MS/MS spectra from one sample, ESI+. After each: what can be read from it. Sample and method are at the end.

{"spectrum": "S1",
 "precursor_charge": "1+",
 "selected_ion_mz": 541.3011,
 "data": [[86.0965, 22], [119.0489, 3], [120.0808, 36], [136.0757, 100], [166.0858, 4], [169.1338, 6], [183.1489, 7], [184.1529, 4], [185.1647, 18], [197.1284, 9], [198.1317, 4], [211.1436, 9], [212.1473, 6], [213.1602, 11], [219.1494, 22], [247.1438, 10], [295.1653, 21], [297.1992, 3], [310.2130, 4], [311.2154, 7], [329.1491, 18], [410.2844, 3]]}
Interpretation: Low-mass fragments fit 169.1338 C9H17N2O+, 136.0757 C8H10NO+, 120.0808 C8H10N+, 86.0965 C5H12N+. Commonly read as 136.0757 (tyrosine immonium), 120.0808 (phenylalanine immonium), 86.0965 (leucine or isoleucine immonium), though other structures fit. RT 4.8 min.

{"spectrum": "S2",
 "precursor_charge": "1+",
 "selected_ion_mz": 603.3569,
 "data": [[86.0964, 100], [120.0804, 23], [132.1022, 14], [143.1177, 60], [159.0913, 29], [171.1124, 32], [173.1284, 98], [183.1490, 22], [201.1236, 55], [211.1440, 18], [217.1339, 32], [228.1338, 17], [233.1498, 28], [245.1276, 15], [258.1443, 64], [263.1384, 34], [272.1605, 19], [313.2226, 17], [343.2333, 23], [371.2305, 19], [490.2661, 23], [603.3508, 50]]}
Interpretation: Low-mass fragments fit 159.0913 C10H11N2+, 132.1022 C6H14NO2+, 120.0804 C8H10N+, 86.0964 C5H12N+. Commonly read as 159.0913 (tryptophan immonium), 120.0804 (phenylalanine immonium), 86.0964 (leucine or isoleucine immonium), though other structures fit. RT 4.8 min.

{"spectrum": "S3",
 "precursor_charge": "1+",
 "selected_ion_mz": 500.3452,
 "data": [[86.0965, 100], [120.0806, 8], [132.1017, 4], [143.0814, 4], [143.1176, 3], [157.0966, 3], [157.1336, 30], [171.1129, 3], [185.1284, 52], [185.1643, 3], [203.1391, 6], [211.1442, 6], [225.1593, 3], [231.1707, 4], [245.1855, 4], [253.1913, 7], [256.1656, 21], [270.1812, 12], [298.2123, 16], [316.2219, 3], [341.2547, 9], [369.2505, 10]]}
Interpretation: C24H46N5O6+; most likely C24H45N5O6 as [M+H]+. No structure assigned. (p = 0.76). RT 4.8 min.
Peak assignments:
- 86.0965: C5H12N+
- 120.0806: C8H10N+
- 132.1017: C6H14NO2+
- 157.1336: C8H17N2O+
- 185.1284: C9H17N2O2+
- 203.1391: C9H19N2O3+
- 211.1442: C11H19N2O2+
- 245.1855: C12H25N2O3+
- 253.1913: C14H25N2O2+
- 256.1656: C12H22N3O3+
- 270.1812: C13H24N3O3+
- 298.2123: C15H28N3O3+
- 341.2547: C17H33N4O3+
- 369.2505: C18H33N4O4+

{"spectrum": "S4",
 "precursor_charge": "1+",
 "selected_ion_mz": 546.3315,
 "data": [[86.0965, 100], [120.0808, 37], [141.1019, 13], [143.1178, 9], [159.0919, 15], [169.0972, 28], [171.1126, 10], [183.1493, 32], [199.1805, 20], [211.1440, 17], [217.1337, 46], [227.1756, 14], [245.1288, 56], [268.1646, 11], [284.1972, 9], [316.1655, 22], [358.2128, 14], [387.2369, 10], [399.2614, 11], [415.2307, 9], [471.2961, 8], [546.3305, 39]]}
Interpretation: Best ion formula, uncertain: C28H44N5O6+. A better scan would help confirm this. (p = 0.71). RT 4.8 min.
Peak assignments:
- 86.0965: C5H12N+
- 120.0808: C8H10N+
- 141.1019: C7H13N2O+
- 143.1178: C7H15N2O+
- 159.0919: C10H11N2+
- 169.0972: C8H13N2O2+
- 171.1126: C8H15N2O2+
- 183.1493: C10H19N2O+
- 199.1805: C11H23N2O+
- 211.1440: C11H19N2O2+
- 217.1337: C13H17N2O+
- 227.1756: C12H23N2O2+
- 245.1288: C14H17N2O2+
- 268.1646: C13H22N3O3+
- 284.1972: C14H26N3O3+
- 316.1655: C17H22N3O3+
- 358.2128: C20H28N3O3+
- 399.2614: C19H35N4O5+
- 471.2961: C26H39N4O4+ (loss of C2H5NO2)
- 546.3305: C28H44N5O6+ (precursor)

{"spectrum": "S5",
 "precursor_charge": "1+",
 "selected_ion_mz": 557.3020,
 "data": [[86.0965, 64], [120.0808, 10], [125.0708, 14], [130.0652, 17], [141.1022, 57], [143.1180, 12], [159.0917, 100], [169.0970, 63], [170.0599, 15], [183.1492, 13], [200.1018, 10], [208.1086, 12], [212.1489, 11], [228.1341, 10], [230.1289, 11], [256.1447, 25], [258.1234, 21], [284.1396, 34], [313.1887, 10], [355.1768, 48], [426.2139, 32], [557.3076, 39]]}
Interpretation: Low-mass fragments fit 159.0917 C10H11N2+, 143.1180 C7H15N2O+, 141.1022 C7H13N2O+, 130.0652 C9H8N+, 120.0808 C8H10N+, 86.0965 C5H12N+. Commonly read as 159.0917 (tryptophan immonium), 130.0652 (indole methylene), 86.0965 (leucine or isoleucine immonium), though other structures fit. RT 4.9 min.

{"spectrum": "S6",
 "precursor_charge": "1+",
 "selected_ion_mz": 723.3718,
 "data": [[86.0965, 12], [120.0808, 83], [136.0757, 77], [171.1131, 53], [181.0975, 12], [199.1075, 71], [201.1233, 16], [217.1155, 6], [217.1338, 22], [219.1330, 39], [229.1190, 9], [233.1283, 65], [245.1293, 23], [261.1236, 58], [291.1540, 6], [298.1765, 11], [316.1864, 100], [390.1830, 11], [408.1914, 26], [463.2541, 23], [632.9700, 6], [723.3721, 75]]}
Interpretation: Low-mass fragments fit 171.1131 C8H15N2O2+, 136.0757 C8H10NO+, 120.0808 C8H10N+, 86.0965 C5H12N+. Commonly read as 136.0757 (tyrosine immonium), 120.0808 (phenylalanine immonium), though other structures fit. RT 4.9 min.

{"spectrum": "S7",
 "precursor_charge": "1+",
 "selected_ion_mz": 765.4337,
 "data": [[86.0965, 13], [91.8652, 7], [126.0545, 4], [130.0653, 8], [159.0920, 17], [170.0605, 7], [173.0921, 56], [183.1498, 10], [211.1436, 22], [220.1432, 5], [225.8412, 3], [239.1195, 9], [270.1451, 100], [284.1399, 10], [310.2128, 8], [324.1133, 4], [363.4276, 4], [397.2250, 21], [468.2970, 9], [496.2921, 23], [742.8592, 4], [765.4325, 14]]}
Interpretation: Low-mass fragments fit 173.0921 C7H13N2O3+, 159.0920 C10H11N2+, 130.0653 C9H8N+, 86.0965 C5H12N+. Commonly read as 159.0920 (tryptophan immonium), though other structures fit. RT 5.0 min.

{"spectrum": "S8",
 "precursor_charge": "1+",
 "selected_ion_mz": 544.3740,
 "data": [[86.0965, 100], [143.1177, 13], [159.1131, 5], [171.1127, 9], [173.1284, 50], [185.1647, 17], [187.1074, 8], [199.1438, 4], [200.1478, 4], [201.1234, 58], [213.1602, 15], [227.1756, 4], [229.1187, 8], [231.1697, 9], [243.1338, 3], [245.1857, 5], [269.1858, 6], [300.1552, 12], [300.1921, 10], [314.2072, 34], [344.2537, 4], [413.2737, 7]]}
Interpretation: Best ion formula, uncertain: C26H50N5O7+. Another ion of the same compound would help confirm this. (p = 0.51). RT 5.0 min.
Peak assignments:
- 86.0965: C5H12N+
- 143.1177: C7H15N2O+
- 159.1131: C7H15N2O2+
- 171.1127: C8H15N2O2+
- 173.1284: C8H17N2O2+
- 185.1647: C10H21N2O+
- 187.1074: C8H15N2O3+
- 199.1438: C10H19N2O2+
- 201.1234: C9H17N2O3+
- 213.1602: C11H21N2O2+
- 227.1756: C12H23N2O2+
- 229.1187: C10H17N2O4+
- 231.1697: C11H23N2O3+
- 245.1857: C12H25N2O3+
- 269.1858: C14H25N2O3+
- 300.1552: C13H22N3O5+
- 300.1921: C14H26N3O4+
- 314.2072: C15H28N3O4+

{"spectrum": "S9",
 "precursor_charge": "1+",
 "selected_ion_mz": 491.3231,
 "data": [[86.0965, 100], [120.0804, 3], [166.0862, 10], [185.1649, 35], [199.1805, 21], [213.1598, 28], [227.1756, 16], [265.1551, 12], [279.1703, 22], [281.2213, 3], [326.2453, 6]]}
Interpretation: Tentatively CC(C)CC(N)C(=O)NC(CC(C)C)C(=O)NC(C(=O)NC(Cc1ccccc1)C(=O)O)C(C)C or a related isomer (C26H42N4O5, [M+H]+). Likely class: Polypeptides. (p = 0.52). RT 5.0 min.
Chance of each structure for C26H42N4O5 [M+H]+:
- 0.06 CC(C)CC(N)C(=O)NC(C(=O)NC(CC(C)C)C(=O)NC(Cc1ccccc1)C(=O)O)C(C)C (in silico)
- 0.05 CC(C)CC(N)C(=O)NC(CC(C)C)C(=O)NC(C(=O)NC(Cc1ccccc1)C(=O)O)C(C)C
- 0.89 something else
Peak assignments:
- 86.0965: C5H12N+
- 166.0862: C9H12NO2+
- 185.1649: C10H21N2O+
- 199.1805: C11H23N2O+
- 213.1598: C11H21N2O2+
- 227.1756: C12H23N2O2+
- 265.1551: C14H21N2O3+
- 279.1703: C15H23N2O3+

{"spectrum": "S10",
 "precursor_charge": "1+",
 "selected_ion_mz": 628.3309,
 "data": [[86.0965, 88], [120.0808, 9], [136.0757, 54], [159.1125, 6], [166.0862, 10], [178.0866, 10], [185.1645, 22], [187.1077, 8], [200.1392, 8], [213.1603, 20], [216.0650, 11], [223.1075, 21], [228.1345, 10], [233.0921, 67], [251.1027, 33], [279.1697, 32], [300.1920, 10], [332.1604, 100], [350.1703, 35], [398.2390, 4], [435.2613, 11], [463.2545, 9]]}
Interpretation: Best ion formula, uncertain: C30H47N5NaO8+. Another ion of the same compound would help confirm this. (p = 0.83). RT 5.1 min.
Peak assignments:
- 86.0965: C5H12N+
- 120.0808: C8H10N+
- 136.0757: C8H10NO+
- 159.1125: C7H15N2O2+
- 166.0862: C9H12NO2+
- 178.0866: C10H12NO2+
- 185.1645: C10H21N2O+
- 187.1077: C8H15N2O3+
- 200.1392: C9H18N3O2+
- 213.1603: C11H21N2O2+
- 216.0650: C12H10NO3+
- 223.1075: C11H15N2O3+
- 228.1345: C10H18N3O3+
- 233.0921: C12H13N2O3+
- 251.1027: C12H15N2O4+
- 279.1697: C15H23N2O3+
- 332.1604: C17H22N3O4+

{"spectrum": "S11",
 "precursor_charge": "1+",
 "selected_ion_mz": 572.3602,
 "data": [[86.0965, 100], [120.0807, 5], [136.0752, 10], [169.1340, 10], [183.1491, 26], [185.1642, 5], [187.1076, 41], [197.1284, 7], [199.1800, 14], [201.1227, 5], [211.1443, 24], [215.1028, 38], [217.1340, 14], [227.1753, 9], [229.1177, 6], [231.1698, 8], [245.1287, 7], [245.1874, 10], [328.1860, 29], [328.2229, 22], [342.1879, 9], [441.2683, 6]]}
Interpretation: Low-mass fragments fit 169.1340 C9H17N2O+, 86.0965 C5H12N+. Commonly read as 86.0965 (leucine or isoleucine immonium), though other structures fit. RT 5.1 min.

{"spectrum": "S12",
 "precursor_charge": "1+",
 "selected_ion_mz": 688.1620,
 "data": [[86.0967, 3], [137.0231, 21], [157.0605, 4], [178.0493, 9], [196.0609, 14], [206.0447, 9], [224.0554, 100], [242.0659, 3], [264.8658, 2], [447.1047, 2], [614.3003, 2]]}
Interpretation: Likely apo-Enterobactin, O=C(NC(COC(=O)C(COC(=O)C(CO)NC(=O)c1cccc(O)c1O)NC(=O)c1cccc(O)c1O)C(=O)O)c1cccc(O)c1O (C30H29N3O16, [M+H]+). Likely class: Peptidomimetics. (p = 0.72). RT 5.1 min.
Chance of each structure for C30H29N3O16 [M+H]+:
- 0.72 apo-Enterobactin, O=C(NC(COC(=O)C(COC(=O)C(CO)NC(=O)c1cccc(O)c1O)NC(=O)c1cccc(O)c1O)C(=O)O)c1cccc(O)c1O
- 0.06 O=C(NC(CO)C(=O)N(C(=O)c1cccc(O)c1O)C(CO)C(=O)N(C(=O)c1cccc(O)c1O)C(CO)C(=O)O)c1cccc(O)c1O
- 0.05 O=C(NC(CO)C(=O)OCC(NC(=O)c1cccc(O)c1O)C(=O)OC(=O)C(CO)NC(=O)c1cccc(O)c1O)c1cccc(O)c1O
- 0.17 something else
Peak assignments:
- 137.0231: C7H5O3+ (*C(=O)c1cccc(O)c1O)
- 157.0605: C6H9N2O3+
- 178.0493: C9H8NO3+
- 196.0609: C9H10NO4+ (*C(CO)NC(=O)c1cccc(O)c1O)
- 206.0447: C10H8NO4+
- 224.0554: C10H10NO5+

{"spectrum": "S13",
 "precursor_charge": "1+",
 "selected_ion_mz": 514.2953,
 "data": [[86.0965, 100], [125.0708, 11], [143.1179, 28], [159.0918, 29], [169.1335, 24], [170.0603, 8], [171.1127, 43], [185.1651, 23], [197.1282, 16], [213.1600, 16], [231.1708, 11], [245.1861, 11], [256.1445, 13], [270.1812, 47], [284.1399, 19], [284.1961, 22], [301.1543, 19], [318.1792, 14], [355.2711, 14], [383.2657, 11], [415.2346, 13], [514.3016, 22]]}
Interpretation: Low-mass fragments fit 159.0918 C10H11N2+, 143.1179 C7H15N2O+, 86.0965 C5H12N+. Commonly read as 159.0918 (tryptophan immonium), 86.0965 (leucine or isoleucine immonium), though other structures fit. RT 5.1 min.

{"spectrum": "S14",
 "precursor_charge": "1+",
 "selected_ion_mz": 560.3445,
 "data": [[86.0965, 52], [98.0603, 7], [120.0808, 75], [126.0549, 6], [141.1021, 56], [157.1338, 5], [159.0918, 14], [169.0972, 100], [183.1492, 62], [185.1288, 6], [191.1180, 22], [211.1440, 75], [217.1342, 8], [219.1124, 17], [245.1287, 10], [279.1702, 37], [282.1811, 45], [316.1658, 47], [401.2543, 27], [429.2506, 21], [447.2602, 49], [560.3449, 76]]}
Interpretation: C29H46N5O6+; most likely C29H45N5O6 as [M+H]+. No structure assigned. Likely class: Polypeptides. (p = 0.82). RT 5.1 min.
Peak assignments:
- 86.0965: C5H12N+
- 98.0603: C5H8NO+
- 120.0808: C8H10N+
- 126.0549: C6H8NO2+
- 141.1021: C7H13N2O+
- 157.1338: C8H17N2O+
- 159.0918: C10H11N2+
- 169.0972: C8H13N2O2+
- 183.1492: C10H19N2O+
- 185.1288: C9H17N2O2+
- 191.1180: C11H15N2O+
- 211.1440: C11H19N2O2+
- 217.1342: C13H17N2O+
- 219.1124: C12H15N2O2+
- 245.1287: C14H17N2O2+
- 279.1702: C15H23N2O3+
- 282.1811: C14H24N3O3+
- 316.1658: C17H22N3O3+
- 401.2543: C22H33N4O3+
- 429.2506: C23H33N4O4+
- 447.2602: C23H35N4O5+
- 560.3449: C29H46N5O6+ (precursor)

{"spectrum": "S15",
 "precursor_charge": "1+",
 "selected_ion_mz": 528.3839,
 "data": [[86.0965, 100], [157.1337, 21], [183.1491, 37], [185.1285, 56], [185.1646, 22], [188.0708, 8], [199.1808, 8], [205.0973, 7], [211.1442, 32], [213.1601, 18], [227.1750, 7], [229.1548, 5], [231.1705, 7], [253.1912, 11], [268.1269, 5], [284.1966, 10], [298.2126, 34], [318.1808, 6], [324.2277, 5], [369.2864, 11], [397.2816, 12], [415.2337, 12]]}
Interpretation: Low-mass fragments fit 157.1337 C8H17N2O+, 86.0965 C5H12N+. Commonly read as 86.0965 (leucine or isoleucine immonium), though other structures fit. RT 5.2 min.

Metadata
Species: Escherichia coli
MS platform: Q Exactive
Preparation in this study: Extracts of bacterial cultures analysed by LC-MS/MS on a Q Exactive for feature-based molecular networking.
Strain: Nissle
Study: LC-MS viewer Example Data E. coli Nissel
